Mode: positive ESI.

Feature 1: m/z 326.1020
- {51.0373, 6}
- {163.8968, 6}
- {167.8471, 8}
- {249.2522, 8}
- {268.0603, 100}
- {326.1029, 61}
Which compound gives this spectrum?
Best ion formula, uncertain: C18H16NO5+. Observed at 2.6 min.

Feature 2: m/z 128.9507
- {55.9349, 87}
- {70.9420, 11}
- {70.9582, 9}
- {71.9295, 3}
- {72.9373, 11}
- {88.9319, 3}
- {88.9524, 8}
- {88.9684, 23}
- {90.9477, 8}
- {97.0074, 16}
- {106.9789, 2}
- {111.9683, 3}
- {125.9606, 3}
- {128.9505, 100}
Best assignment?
Likely inorganic or metal-containing ion. Observed at 2.6 min.

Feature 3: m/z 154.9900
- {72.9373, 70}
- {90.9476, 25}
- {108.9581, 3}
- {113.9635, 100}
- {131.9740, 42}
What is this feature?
Likely inorganic or metal-containing ion. Observed at 2.6 min.

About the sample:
MS platform: Q Exactive
Run type: standard
Material: six sulfonamide standard mix
Method: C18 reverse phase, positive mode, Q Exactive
Study: ONR Primary - Stool
MassIVE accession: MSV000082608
